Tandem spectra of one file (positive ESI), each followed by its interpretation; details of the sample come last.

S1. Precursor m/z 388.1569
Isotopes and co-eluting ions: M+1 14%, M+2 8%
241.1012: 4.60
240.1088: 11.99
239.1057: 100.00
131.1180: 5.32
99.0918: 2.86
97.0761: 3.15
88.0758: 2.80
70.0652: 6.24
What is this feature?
By mass alone: 131.1180 C6H15N2O+, 70.0652 C4H8N+. Candidate ion formulas, none certain: C15H27N5O3PS+ (100% of fragment height). It comes off at 11.0 min. Energy setting: 53.

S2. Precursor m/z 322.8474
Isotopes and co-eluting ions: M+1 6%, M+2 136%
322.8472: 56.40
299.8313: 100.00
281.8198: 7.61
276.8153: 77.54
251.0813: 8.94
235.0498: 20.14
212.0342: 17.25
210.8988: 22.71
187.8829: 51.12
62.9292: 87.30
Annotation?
Reads as inorganic or metal-containing ion. (p = 0.80). It comes off at 10.9 min. Energy setting: 53.

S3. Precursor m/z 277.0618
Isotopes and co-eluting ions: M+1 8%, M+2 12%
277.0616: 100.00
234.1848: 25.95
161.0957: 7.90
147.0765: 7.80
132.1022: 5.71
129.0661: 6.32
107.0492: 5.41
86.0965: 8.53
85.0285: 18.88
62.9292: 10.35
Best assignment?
By mass alone: 147.0765 C5H11N2O3+, 86.0965 C5H12N+, 85.0285 C4H5O2+. It comes off at 11.1 min. Energy setting: 53.

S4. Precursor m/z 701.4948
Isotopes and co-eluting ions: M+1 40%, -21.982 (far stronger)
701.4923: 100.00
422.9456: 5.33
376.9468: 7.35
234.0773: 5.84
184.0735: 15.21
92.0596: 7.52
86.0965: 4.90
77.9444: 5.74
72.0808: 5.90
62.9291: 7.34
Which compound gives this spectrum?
By mass alone: 86.0965 C5H12N+, 72.0808 C4H10N+. It comes off at 11.1 min. Energy setting: 53.

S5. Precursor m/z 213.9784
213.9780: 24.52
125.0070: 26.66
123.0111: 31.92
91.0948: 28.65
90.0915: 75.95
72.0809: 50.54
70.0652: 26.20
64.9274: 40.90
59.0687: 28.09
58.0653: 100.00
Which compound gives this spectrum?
Unknown. The spectrum may be mixed. It comes off at 11.1 min. Energy setting: 53.

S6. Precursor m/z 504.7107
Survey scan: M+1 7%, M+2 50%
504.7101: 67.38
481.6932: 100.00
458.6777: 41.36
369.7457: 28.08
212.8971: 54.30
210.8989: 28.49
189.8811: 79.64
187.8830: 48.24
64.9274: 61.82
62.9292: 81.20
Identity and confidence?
Reads as inorganic or metal-containing ion. (p = 0.80). It comes off at 11.1 min. Energy setting: 53.

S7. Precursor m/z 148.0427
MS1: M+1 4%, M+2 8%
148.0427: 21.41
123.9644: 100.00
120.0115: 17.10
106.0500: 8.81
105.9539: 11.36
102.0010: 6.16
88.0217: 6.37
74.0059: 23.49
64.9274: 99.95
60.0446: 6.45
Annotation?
Precursor loses C2H4 to 120.0115. Ion formula probably C5H10NO2S+. This spectrum alone may not be enough to confirm it. Much of the strong signal is not assigned to this ion. It comes off at 11.1 min. Energy setting: 53.

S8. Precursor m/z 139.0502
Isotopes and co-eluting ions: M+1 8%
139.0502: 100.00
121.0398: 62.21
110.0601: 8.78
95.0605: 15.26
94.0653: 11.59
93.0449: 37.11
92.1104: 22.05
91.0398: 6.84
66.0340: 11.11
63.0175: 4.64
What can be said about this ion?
Precursor loses H2O to 121.0398, CO2 to 95.0605, CH2O2 to 93.0449. Likely Urocanic acid, O=C(O)C=Cc1cnc[nH]1 (C6H6N2O2, [M+H]+). Likely class: Azoles. (p = 0.83). It comes off at 11.1 min. Energy setting: 53.
Structure candidates for C6H6N2O2 [M+H]+, most likely first: Urocanic acid, O=C(O)C=Cc1cnc[nH]1: 83% | other: 17%

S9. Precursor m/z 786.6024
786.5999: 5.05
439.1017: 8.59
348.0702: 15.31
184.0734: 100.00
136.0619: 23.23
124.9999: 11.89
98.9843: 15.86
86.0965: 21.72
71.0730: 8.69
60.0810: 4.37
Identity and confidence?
Peaks explained: 184.0734 C5H15NO4P+, 86.0965 C5H12N+. C44H85NO8P+; most likely C44H85NO8P as [M]+. No structure assigned. Likely class: Glycerophospholipids. (p = 0.91) The spectrum may be mixed. It comes off at 11.2 min. Energy setting: 53.

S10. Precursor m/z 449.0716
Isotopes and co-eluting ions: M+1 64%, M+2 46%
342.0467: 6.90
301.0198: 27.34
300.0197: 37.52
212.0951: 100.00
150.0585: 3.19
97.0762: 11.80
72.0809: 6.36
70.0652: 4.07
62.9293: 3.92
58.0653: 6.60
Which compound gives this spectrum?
By mass alone: 97.0762 C5H9N2+, 72.0809 C4H10N+, 58.0653 C3H8N+. It comes off at 11.1 min. Energy setting: 53.

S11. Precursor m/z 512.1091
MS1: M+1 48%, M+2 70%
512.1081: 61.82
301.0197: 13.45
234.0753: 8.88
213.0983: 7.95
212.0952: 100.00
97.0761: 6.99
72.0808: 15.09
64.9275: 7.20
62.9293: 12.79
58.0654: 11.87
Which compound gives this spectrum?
By mass alone: 97.0761 C5H9N2+, 72.0808 C4H10N+, 58.0654 C3H8N+. It comes off at 11.0 min. Energy setting: 53.

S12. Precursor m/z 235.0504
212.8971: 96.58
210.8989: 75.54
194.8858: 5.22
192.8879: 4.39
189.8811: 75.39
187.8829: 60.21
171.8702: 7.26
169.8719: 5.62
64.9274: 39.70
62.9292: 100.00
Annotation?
Reads as inorganic or metal-containing ion. (p = 0.80) The spectrum may be mixed. It comes off at 10.9 min. Energy setting: 53.

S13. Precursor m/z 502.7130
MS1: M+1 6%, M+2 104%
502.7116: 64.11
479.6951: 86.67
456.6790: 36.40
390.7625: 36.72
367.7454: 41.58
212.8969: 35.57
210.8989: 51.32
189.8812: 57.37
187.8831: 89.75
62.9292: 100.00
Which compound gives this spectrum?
Reads as inorganic or metal-containing ion. (p = 0.80). It comes off at 11.1 min. Energy setting: 53.

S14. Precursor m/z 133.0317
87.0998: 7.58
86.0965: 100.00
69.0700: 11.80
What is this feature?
By mass alone: 69.0700 C5H9+. The spectrum may be mixed. It comes off at 11.0 min. Energy setting: 53.

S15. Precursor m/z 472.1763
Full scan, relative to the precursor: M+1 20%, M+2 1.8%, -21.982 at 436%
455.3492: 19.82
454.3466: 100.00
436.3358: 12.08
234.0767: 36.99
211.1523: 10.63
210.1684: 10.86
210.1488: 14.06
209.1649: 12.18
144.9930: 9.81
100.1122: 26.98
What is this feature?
By mass alone: 100.1122 C6H14N+. It comes off at 10.9 min. Energy setting: 53.

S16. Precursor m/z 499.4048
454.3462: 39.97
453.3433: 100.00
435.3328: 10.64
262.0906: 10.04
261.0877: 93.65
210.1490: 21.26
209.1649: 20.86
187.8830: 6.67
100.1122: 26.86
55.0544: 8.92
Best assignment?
By mass alone: 100.1122 C6H14N+, 55.0544 C4H7+. The spectrum may be mixed. It comes off at 11.1 min. Energy setting: 53.

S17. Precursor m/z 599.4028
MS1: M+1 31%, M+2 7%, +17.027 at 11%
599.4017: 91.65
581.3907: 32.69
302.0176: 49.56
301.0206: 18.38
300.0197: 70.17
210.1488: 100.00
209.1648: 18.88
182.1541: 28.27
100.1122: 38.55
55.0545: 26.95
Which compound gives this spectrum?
By mass alone: 100.1122 C6H14N+, 55.0545 C4H7+. It comes off at 11.0 min. Energy setting: 53.

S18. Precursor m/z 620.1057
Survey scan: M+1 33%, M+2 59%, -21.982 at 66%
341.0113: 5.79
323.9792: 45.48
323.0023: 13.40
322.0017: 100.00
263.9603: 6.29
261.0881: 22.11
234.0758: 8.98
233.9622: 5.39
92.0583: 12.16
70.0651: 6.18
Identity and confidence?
By mass alone: 70.0651 C4H8N+. It comes off at 11.1 min. Energy setting: 53.

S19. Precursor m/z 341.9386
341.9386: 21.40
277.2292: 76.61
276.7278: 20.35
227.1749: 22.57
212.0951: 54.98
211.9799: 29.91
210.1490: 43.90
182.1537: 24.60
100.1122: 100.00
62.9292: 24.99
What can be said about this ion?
By mass alone: 100.1122 C6H14N+. The spectrum may be mixed. It comes off at 11.1 min. Energy setting: 53.

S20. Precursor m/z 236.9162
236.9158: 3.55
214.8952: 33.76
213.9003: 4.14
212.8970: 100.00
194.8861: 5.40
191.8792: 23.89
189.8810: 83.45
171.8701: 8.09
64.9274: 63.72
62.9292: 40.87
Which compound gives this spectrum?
Reads as inorganic or metal-containing ion. (p = 0.80). It comes off at 11.1 min. Energy setting: 53.

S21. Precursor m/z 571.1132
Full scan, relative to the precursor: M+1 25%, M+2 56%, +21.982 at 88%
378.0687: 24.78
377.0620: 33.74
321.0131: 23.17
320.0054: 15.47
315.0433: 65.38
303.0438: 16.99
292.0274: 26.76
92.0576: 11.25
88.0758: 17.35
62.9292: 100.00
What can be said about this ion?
By mass alone: 88.0758 C4H10NO+. It comes off at 11.2 min. Energy setting: 53.

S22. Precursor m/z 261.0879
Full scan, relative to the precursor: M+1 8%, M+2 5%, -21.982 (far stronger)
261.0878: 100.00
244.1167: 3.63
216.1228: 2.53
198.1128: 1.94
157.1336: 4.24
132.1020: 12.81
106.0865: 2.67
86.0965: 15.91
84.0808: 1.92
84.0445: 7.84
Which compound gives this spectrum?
Fragments: 157.1336 C8H17N2O+, 132.1020 C6H14NO2+, 106.0865 C4H12NO2+, 86.0965 C5H12N+, 84.0808 C5H10N+, 84.0445 C4H6NO+. Likely 4-(2-Hydroxyethyl)-1-piperazineethanesulfonic acid, O=S(=O)(O)CCN1CCN(CCO)CC1 (C8H18N2O4S, [M+Na]+). Likely class: Diazinanes. (p = 0.89). It comes off at 11.0 min. Energy setting: 53.
Structure candidates for C8H18N2O4S [M+Na]+, most likely first: 4-(2-Hydroxyethyl)-1-piperazineethanesulfonic acid, O=S(=O)(O)CCN1CCN(CCO)CC1: 89% | other: 11%

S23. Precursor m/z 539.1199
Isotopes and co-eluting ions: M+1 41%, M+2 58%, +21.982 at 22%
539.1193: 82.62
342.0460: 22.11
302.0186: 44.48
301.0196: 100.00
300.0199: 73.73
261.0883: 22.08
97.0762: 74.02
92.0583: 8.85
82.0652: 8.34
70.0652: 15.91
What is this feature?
By mass alone: 97.0762 C5H9N2+, 82.0652 C5H8N+, 70.0652 C4H8N+. It comes off at 11.0 min. Energy setting: 53.

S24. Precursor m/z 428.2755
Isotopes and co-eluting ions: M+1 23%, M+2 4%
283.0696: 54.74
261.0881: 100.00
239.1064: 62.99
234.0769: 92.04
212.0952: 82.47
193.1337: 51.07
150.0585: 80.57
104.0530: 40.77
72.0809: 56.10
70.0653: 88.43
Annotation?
By mass alone: 72.0809 C4H10N+, 70.0653 C4H8N+. It comes off at 11.1 min. Energy setting: 53.

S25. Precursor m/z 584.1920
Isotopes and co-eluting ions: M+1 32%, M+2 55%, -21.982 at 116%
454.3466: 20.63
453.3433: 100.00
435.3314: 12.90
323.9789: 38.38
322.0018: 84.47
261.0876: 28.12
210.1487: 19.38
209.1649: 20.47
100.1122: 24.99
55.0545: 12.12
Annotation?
By mass alone: 100.1122 C6H14N+, 55.0545 C4H7+. It comes off at 11.0 min. Energy setting: 53.

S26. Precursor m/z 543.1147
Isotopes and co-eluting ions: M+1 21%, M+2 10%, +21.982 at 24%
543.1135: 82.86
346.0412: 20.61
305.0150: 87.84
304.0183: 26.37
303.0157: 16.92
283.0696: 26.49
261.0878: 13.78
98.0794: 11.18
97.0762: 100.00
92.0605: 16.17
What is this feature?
By mass alone: 97.0762 C5H9N2+. It comes off at 11.0 min. Energy setting: 53.

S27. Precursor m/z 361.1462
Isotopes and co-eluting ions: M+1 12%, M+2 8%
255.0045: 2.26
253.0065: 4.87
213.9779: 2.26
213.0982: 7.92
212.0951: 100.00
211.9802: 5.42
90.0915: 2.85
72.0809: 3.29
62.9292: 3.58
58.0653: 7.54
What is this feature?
By mass alone: 58.0653 C3H8N+. Candidate ion formulas, none certain: C12H29N2O6S2+ (62% of fragment height). It comes off at 11.1 min. Energy setting: 53.

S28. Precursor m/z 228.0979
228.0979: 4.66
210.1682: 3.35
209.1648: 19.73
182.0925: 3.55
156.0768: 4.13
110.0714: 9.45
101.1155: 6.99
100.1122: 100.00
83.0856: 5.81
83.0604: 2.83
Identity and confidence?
Fragments: 110.0714 C5H8N3+, 100.1122 C6H14N+, 83.0856 C6H11+. C9H14N3O4+; most likely C9H13N3O4 as [M+H]+. No structure assigned. Likely class: Carboxylic acids and derivatives. (p = 0.87) The spectrum may be mixed. It comes off at 11.1 min. Energy setting: 53.
Structure candidates for C9H13N3O4 [M+H]+, most likely first: CC(O)C(=O)NC(Cc1cnc[nH]1)C(=O)O (in silico): 15% | 3-hydroxypropionyl histidine, O=C(CCO)NC(Cc1cnc[nH]1)C(=O)O: 6% | COCC(=O)NC(Cc1cnc[nH]1)C(=O)O: 4% | other: 75%

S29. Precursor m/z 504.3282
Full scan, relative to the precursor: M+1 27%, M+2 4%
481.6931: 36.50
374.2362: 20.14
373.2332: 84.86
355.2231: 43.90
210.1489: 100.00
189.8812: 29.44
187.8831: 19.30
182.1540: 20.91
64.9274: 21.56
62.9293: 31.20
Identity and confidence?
Candidate ion formulas, none certain: C24H46N3O8+ (46% of fragment height). It comes off at 11.0 min. Energy setting: 53.

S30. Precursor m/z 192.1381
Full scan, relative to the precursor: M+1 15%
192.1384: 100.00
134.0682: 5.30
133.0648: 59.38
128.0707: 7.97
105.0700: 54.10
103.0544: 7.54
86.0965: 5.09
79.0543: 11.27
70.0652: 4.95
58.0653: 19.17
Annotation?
Precursor loses C3H9N to 133.0648. Likely (4-acetylphenyl)methyl-trimethylazanium, CC(=O)c1ccc(C[N+](C)(C)C)cc1 (C12H18NO, [M]+). (p = 0.71). It comes off at 10.9 min. Energy setting: 53.
Structure candidates for C12H18NO [M]+, most likely first: (4-acetylphenyl)methyl-trimethylazanium, CC(=O)c1ccc(C[N+](C)(C)C)cc1: 71% | other: 29%

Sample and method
Acquired on: Thermo Q Exactive Orbitrap
Sample: method: MS/MS positive mode; run type: pooled QC; chromatography: HILIC; SeQuant ZIC-pHILIC (150 x 4.2 mm, 5 um); material: Cultured cells
Data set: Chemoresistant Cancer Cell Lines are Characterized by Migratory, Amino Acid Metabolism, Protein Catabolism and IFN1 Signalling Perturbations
